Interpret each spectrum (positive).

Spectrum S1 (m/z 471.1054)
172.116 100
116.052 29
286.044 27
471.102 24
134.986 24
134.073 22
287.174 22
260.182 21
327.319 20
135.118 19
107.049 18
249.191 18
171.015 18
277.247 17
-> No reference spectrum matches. Ranked ion formulas (unconfirmed): C19H23N2O10S+ (score 0.08, explains 68%). Small ions: 135.118 C10H15+. Elutes at 12.1 min.

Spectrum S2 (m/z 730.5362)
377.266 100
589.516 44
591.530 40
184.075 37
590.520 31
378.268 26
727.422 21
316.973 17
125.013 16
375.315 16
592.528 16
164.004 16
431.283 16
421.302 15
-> Best ion formula, uncertain: C40H77NO8P+. Likely class: Glycerophospholipids. Confidence 0.81. Elutes at 8.2 min.
Assigned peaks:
184.075 = C12H10NO+
377.266 = C23H37O4+
589.516 = C38H69O4+ loss of C2H8NO4P
592.528 = C37H70NO4+ loss of C3H7O4P

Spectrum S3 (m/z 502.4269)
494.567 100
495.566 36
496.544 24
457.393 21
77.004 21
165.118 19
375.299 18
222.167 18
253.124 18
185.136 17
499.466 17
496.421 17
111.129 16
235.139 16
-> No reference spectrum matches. No confident formula. Elutes at 11.3 min.

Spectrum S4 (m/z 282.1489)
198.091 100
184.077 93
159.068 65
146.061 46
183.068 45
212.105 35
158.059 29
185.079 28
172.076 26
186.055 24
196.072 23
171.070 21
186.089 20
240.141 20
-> Ion C18H20NO2+, likely [M+H]+ of C18H19NO2; structure open. Elutes at 6.1 min.

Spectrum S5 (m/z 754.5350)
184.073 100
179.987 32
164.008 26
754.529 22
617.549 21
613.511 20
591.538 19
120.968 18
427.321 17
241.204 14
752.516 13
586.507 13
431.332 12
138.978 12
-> Best ion formula, uncertain: C42H77NO8P+. Confidence 0.58. Elutes at 9.7 min.
Assigned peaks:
120.968 = C2H2O4P+
138.978 = C2H4O5P+
184.073 = C5H15NO4P+
617.549 = C40H73O4+ loss of C2H4NO4P
754.529 = precursor

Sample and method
Organism or sample type: Pseudomonas aeruginosa
Acquired on: maXis
Study design: Pseudomonas aeruginosa strains were grown as cultures with or without bicarbonate, and the agar medium was sampled at positions through its depth and width (3D sectioning) for metabolomics. The design compares several strains (PAO1, PA14, and two cystic fibrosis isolates) with and without bicarbonate, along with medium controls.
Strain: PAO1
Treatment: no bicarbonate (control)
Project: Bicarbonate and Pseudomonas 3D
MassIVE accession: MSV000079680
